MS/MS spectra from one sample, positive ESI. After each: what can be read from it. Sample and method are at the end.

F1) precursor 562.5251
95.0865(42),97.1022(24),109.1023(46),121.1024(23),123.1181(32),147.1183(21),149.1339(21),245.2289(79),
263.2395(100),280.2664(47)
Formula candidates: C36H68NO3+, score 0.57. Under C36H68NO3+: assigned ions: 280.2664 C18H34NO+, 263.2395 C18H31O+, 245.2289 C18H29+, 149.1339 C11H17+, 147.1183 C11H15+, 123.1181 C9H15+, 121.1024 C9H13+, 109.1023 C8H13+, 97.1022 C7H13+, 95.0865 C7H11+. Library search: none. RT = 60.6 min

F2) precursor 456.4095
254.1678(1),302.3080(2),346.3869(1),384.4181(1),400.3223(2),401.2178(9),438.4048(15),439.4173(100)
Ion formula probably C27H54NO4+. Much of the strong signal is not assigned to this ion. RT = 61.3 min

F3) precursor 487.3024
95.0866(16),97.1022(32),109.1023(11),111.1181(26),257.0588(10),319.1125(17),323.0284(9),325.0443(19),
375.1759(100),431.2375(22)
Ion formula probably C29H44O4P+. RT = 57.2 min.
Peak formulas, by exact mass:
m/z 95.0866 C7H11+
m/z 97.1022 C7H13+
m/z 109.1023 C8H13+
m/z 111.1181 C8H15+
m/z 319.1125 C17H20O4P+ loss of C12H24
m/z 375.1759 C21H28O4P+ loss of C8H16
m/z 431.2375 C25H36O4P+ loss of C4H8
Candidates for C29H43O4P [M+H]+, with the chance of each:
CC(C)(C)c1cc2c(c(C(C)(C)C)c1)OP(=O)(O)Oc1c(cc(C(C)(C)C)cc1C(C)(C)C)C2 0.48
other 0.52

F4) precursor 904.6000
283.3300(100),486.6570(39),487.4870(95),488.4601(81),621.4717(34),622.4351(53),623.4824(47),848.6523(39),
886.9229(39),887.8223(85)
Ion formula probably C47H87NO13P+. RT = 58.5 min

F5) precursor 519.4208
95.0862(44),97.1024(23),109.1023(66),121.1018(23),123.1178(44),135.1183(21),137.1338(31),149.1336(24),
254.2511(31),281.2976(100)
Fragments with one fitting formula: 137.1338 C10H17+, 135.1183 C10H15+, 109.1023 C8H13+, 97.1024 C7H13+. Formula candidates: C31H55N2O4+, score 0.32. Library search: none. RT = 60.9 min

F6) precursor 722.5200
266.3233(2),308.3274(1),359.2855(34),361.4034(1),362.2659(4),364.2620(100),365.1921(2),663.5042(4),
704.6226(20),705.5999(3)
Ion formula probably C41H73NO7P+. RT = 62.6 min.
Peak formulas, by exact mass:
m/z 364.2620 C18H39NO4P+

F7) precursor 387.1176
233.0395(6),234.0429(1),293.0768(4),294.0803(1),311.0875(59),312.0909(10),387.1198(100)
Formula candidates: C20H17F2N2O4+, score 0.08. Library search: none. RT = 60.3 min

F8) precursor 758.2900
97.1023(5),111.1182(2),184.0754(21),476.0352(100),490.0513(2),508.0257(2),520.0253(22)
Fragments with one fitting formula: 97.1023 C7H13+. Formula candidates: C34H48NO18+, score 0.23. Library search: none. RT = 55.7 min

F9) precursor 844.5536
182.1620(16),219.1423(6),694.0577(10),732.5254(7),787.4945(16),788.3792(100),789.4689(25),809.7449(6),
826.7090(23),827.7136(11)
Ion formula probably C48H79NO9P+. Another ion of the same compound would help confirm this. RT = 62.4 min

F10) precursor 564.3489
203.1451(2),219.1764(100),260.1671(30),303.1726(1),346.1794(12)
Formula candidates: C31H51NO6P+, score 0.37. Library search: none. RT = 56.2 min

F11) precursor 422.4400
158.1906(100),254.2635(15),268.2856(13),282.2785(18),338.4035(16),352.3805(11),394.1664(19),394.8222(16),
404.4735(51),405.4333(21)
Ion formula probably C28H56NO+. RT = 61.6 min

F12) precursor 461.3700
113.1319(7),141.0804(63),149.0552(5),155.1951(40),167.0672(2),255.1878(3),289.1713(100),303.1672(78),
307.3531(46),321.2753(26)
Ion formula probably C29H49O4+. A better scan would help confirm this. Much of the strong signal is not assigned to this ion. RT = 60.2 min

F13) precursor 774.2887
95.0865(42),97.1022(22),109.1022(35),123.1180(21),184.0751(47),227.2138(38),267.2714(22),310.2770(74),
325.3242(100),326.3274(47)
Fragments with one fitting formula: 123.1180 C9H15+, 109.1022 C8H13+, 97.1022 C7H13+, 95.0865 C7H11+. No formula scored well. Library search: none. RT = 56.0 min

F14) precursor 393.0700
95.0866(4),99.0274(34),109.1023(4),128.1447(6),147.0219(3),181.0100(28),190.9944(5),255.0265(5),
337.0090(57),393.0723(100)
Mass differences fit C4H8 to 337.0090. Fragments with one fitting formula: 128.1447 C8H18N+, 109.1023 C8H13+, 95.0866 C7H11+. No formula scored well. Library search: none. RT = 59.7 min

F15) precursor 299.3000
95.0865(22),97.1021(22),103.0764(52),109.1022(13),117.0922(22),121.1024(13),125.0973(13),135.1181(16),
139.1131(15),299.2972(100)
Tentatively Methyl stearate, CCCCCCCCCCCCCCCCCC(=O)OC or a related isomer (C19H38O2, [M+H]+). RT = 57.8 min.
Peak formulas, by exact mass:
m/z 95.0865 C7H11+
m/z 97.1021 C7H13+
m/z 103.0764 C5H11O2+ loss of C14H28
m/z 109.1022 C8H13+ loss of C11H26O2
m/z 117.0922 C6H13O2+ loss of C13H26
m/z 121.1024 C9H13+ loss of C10H26O2
m/z 125.0973 C8H13O+ loss of C11H26O
m/z 135.1181 C10H15+ loss of C9H24O2
m/z 139.1131 C9H15O+ loss of C10H24O
m/z 299.2972 precursor
Candidates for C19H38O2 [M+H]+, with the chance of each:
Methyl stearate, CCCCCCCCCCCCCCCCCC(=O)OC 0.29
FA 19:0, CCCCCCCCCCCCCCCCCCC(=O)O 0.03
other 0.68

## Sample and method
Organism or sample type: Mus musculus
Mass spectrometer: LTQ Orbitrap Velos
Preparation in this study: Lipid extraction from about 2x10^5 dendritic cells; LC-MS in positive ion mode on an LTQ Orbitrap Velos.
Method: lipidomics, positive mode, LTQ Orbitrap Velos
Time: 0 h
Treatment: untreated
Material: dendritic cells
Study: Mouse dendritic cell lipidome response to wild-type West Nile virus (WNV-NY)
